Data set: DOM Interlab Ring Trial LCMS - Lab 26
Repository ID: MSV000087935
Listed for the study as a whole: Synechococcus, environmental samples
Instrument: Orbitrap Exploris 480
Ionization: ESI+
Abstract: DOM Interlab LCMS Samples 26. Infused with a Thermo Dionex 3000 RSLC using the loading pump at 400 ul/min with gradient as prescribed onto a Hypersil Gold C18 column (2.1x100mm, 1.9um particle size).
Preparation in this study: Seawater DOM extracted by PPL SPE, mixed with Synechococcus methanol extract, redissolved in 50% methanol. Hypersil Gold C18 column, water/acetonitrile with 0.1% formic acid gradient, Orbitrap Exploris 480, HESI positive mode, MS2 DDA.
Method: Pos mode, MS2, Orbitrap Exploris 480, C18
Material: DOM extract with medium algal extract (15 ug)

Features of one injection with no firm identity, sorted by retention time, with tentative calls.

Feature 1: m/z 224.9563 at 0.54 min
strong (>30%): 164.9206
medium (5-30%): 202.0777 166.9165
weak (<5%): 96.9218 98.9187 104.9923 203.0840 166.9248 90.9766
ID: Likely inorganic or metal-containing ion. Estimated probability 0.80.

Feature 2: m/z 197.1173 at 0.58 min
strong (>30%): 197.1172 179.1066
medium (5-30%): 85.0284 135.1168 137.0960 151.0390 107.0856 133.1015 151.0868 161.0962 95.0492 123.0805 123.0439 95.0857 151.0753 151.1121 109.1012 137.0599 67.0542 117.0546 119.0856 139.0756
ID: [M+H]+ of C11H16O3; a weak lead is Loliolide, CC1(C)CC(O)CC2(C)OC(=O)C=C12 or something close to it. Class: Benzofurans. Estimated probability 0.67.
Fragment ions: 197.1172 = C11H17O3+ precursor | 179.1066 = C11H15O2+ | 161.0962 = C11H13O+ | 151.1121 = C10H15O+ | 151.0753 = C9H11O2+ | 139.0756 = C8H11O2+ | 137.0960 = C9H13O+ | 137.0599 = C8H9O2+ | 135.1168 = C10H15+ | 133.1015 = C10H13+ | 123.0805 = C8H11O+ | 123.0439 = C7H7O2+ | 119.0856 = C9H11+ | 117.0546 = C5H9O3+ | 109.1012 = C8H13+ | 107.0856 = C8H11+ | 95.0857 = C7H11+ | 95.0492 = C6H7O+ | 85.0284 = C4H5O2+ | 67.0542 = C5H7+
Possible structures for C11H16O3 [M+H]+ (probability): Loliolide, CC1(C)CC(O)CC2(C)OC(=O)C=C12, p=37% | none of these, p=63%

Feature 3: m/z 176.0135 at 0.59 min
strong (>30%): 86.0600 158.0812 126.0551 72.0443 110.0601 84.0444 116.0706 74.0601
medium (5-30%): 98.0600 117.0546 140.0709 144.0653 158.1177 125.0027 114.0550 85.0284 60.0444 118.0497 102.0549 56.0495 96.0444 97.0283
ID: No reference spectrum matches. Formula: undetermined. Low-mass fragments fit 97.0283 C5H5O2+, 85.0284 C4H5O2+, 84.0444 C4H6NO+, 72.0443 C3H6NO+, 60.0444 C2H6NO+, 56.0495 C3H6N+.

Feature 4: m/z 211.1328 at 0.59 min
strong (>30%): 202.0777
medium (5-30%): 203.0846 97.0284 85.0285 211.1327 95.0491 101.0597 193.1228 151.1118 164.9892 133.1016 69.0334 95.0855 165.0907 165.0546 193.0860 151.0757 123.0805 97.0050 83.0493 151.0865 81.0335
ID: Ion formula C12H19O3+; adduct and structure open.

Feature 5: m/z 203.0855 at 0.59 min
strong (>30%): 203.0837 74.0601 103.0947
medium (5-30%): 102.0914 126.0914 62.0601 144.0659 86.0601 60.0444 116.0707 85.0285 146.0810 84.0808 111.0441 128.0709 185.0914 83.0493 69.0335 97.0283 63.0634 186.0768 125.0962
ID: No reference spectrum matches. Formula: undetermined. Low-mass fragments fit 128.0709 C6H10NO2+, 126.0914 C7H12NO+, 125.0962 C8H13O+, 116.0707 C5H10NO2+, 111.0441 C6H7O2+, 102.0914 C5H12NO+, 97.0283 C5H5O2+, 86.0601 C4H8NO+, 85.0285 C4H5O2+, 84.0808 C5H10N+, 83.0493 C5H7O+, 74.0601 C3H8NO+, 69.0335 C4H5O+, 62.0601 C2H8NO+, 60.0444 C2H6NO+.

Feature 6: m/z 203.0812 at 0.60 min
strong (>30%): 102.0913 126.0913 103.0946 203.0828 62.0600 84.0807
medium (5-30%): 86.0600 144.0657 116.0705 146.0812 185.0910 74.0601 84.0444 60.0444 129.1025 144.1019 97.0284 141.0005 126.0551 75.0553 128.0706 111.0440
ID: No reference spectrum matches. Formula: undetermined. Low-mass fragments fit 129.1025 C6H13N2O+, 126.0913 C7H12NO+, 126.0551 C6H8NO2+, 97.0284 C5H5O2+, 84.0444 C4H6NO+, 62.0600 C2H8NO+.

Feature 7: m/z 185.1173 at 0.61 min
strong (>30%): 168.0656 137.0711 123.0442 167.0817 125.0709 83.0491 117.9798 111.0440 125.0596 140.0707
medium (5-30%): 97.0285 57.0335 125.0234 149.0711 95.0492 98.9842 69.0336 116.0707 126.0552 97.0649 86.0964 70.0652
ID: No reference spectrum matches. Formula: undetermined. Low-mass fragments fit 140.0707 C7H10NO2+, 126.0552 C6H8NO2+, 125.0709 C6H9N2O+, 125.0596 C7H9O2+, 116.0707 C5H10NO2+, 111.0440 C6H7O2+, 97.0649 C6H9O+, 97.0285 C5H5O2+, 95.0492 C6H7O+, 83.0491 C5H7O+, 69.0336 C4H5O+, 57.0335 C3H5O+.

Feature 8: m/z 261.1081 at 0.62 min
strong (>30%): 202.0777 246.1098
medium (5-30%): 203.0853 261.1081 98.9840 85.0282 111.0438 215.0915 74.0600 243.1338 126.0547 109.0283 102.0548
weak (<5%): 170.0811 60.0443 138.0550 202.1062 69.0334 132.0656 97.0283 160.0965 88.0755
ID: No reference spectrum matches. Formula: undetermined. Low-mass fragments fit 126.0547 C6H8NO2+, 111.0438 C6H7O2+, 109.0283 C6H5O2+, 102.0548 C4H8NO2+, 85.0282 C4H5O2+, 74.0600 C3H8NO+.

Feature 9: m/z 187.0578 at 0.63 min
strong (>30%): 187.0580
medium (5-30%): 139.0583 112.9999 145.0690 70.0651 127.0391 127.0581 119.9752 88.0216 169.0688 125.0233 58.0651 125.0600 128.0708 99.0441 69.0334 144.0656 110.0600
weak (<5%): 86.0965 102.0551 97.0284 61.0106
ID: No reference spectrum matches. Formula: undetermined. Low-mass fragments fit 110.0600 C6H8NO+.

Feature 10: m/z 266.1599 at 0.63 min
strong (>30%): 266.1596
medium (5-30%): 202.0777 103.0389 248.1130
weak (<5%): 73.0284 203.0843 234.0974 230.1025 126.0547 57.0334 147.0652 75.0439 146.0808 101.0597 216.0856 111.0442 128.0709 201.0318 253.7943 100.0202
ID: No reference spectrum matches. Formula: undetermined. Low-mass fragments fit 147.0652 C6H11O4+, 103.0389 C4H7O3+, 75.0439 C3H7O2+, 73.0284 C3H5O2+, 57.0334 C3H5O+.

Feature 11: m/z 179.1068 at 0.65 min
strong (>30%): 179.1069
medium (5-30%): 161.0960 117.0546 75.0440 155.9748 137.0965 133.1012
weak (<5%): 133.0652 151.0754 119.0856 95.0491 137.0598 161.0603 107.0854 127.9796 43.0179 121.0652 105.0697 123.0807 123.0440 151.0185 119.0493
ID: Ion C11H15O2+, likely [M+H]+ of C11H14O2; structure open. Estimated probability 0.85.
Fragment ions: 179.1069 = C11H15O2+ precursor | 161.0960 = C11H13O+ | 151.0754 = C9H11O2+ | 137.0965 = C9H13O+ | 137.0598 = C8H9O2+ | 133.1012 = C10H13+ | 133.0652 = C9H9O+ | 123.0807 = C8H11O+ | 123.0440 = C7H7O2+ | 121.0652 = C8H9O+ | 119.0856 = C9H11+ | 119.0493 = C8H7O+ | 107.0854 = C8H11+ | 105.0697 = C8H9+ | 95.0491 = C6H7O+ | 75.0440 = C3H7O2+ | 43.0179 = C2H3O+
Possible structures (probability): Loliolide, CC1(C)CC(O)CC2(C)OC(=O)C=C12 as [M+H-H2O]+, p=16% | 3,6,6-trimethyl-5,7-dihydro-1-benzofuran-4-one, Cc1coc2c1C(=O)CC(C)(C)C2 as [M+H]+, p=5% | 2-ethyl-3-[(E)-3-oxobut-1-enyl]cyclopent-2-en-1-one, CCC1=C(C=CC(C)=O)CCC1=O as [M+H]+, p=3% | none of these, p=76%

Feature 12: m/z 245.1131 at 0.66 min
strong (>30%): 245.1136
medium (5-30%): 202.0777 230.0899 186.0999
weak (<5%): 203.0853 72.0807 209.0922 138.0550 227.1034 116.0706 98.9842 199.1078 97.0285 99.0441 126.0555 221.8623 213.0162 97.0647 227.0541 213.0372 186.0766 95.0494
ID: Ion formula C10H17N2O5+; adduct and structure open. Estimated probability 1.00.
Fragment ions: 245.1136 = C10H17N2O5+ precursor | 230.0899 = C9H14N2O5+• | 227.1034 = C10H15N2O4+ | 209.0922 = C10H13N2O3+ | 199.1078 = C9H15N2O3+ | 138.0550 = C7H8NO2+ | 126.0555 = C6H8NO2+ | 116.0706 = C5H10NO2+ | 99.0441 = C5H7O2+ | 97.0647 = C6H9O+ | 97.0285 = C5H5O2+ | 72.0807 = C4H10N+

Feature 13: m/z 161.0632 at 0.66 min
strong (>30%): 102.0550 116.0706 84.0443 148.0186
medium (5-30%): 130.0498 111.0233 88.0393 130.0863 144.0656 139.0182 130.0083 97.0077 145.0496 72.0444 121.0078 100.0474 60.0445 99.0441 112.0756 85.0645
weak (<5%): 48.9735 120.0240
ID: Best ion formula, uncertain: C7H13O2S+. This scan alone may not settle the call. Some main peaks are unassigned, so the spectrum may be mixed.

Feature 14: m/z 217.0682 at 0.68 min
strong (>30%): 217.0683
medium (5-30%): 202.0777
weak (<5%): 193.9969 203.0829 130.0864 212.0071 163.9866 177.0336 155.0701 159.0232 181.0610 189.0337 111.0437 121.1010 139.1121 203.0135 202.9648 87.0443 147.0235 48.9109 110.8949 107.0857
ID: Best ion formula, uncertain: C7H14NaO6+. The call may need more than this one scan.

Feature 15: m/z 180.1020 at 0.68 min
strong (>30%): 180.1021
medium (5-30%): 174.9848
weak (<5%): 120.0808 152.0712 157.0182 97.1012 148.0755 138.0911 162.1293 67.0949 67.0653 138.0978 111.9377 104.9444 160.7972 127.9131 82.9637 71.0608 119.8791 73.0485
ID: Ion C10H14NO2+, likely [M+H]+ of C10H13NO2; structure open.

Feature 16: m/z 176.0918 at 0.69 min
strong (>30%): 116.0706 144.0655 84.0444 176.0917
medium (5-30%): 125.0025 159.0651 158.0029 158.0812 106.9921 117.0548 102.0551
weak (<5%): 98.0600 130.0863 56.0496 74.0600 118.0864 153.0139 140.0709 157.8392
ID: Tentatively dimethyl 2-aminopentanedioate, COC(=O)CCC(N)C(=O)OC (C7H13NO4, [M+H]+). Estimated probability 0.68.
Fragment ions: 176.0917 = C7H14NO4+ precursor | 159.0651 = C7H11O4+ | 158.0812 = C7H12NO3+ | 144.0655 = C6H10NO3+ | 130.0863 = C6H12NO2+ | 117.0548 = C5H9O3+ | 116.0706 = C5H10NO2+ | 102.0551 = C4H8NO2+ | 98.0600 = C5H8NO+ | 84.0444 = C4H6NO+
Possible structures for C7H13NO4 [M+H]+ (probability): dimethyl 2-aminopentanedioate, COC(=O)CCC(N)C(=O)OC, p=68% | none of these, p=32%

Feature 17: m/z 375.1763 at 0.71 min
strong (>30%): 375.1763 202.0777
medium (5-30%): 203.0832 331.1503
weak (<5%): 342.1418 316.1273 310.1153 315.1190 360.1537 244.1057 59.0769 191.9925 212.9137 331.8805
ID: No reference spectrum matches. Ranked ion formulas (unconfirmed): C16H27N2O8+ (score 0.43, explains 75%).

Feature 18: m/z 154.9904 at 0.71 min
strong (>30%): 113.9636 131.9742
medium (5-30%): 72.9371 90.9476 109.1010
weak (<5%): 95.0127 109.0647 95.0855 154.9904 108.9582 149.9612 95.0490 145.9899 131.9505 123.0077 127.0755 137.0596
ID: Likely inorganic or metal-containing ion. Estimated probability 0.80.

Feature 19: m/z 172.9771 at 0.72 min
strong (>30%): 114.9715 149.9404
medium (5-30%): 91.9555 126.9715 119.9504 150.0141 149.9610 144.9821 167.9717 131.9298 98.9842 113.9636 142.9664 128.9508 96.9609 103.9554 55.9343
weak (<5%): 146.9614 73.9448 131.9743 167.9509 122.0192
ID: Likely inorganic or metal-containing ion. Estimated probability 0.80.

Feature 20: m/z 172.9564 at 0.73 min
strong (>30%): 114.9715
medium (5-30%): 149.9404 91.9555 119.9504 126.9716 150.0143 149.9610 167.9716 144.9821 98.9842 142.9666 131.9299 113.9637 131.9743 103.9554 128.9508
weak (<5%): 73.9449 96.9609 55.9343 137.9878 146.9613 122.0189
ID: Likely inorganic or metal-containing ion. Estimated probability 0.80.

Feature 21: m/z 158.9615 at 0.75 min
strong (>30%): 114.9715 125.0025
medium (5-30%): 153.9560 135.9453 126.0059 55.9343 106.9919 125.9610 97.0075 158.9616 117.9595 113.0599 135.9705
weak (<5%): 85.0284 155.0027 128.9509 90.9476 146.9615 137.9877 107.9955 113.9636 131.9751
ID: Likely inorganic or metal-containing ion. Estimated probability 0.80.

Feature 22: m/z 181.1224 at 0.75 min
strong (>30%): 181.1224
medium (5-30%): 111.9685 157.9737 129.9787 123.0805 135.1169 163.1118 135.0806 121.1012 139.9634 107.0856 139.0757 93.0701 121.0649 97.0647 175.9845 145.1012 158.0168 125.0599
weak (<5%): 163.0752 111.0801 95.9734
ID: Ion C11H17O2+, likely [M+H]+ of C11H16O2; structure open. Estimated probability 0.73.
Fragment ions: 181.1224 = C11H17O2+ precursor | 163.1118 = C11H15O+ | 145.1012 = C11H13+ | 139.0757 = C8H11O2+ | 135.1169 = C10H15+ | 135.0806 = C9H11O+ | 125.0599 = C7H9O2+ | 123.0805 = C8H11O+ | 121.1012 = C9H13+ | 121.0649 = C8H9O+ | 111.0801 = C7H11O+ | 107.0856 = C8H11+ | 97.0647 = C6H9O+ | 93.0701 = C7H9+
Possible structures for C11H16O2 [M+H]+ (probability): Dihydroactinidiolide, CC1(C)CCCC2(C)OC(=O)C=C12, p=19% | none of these, p=81%
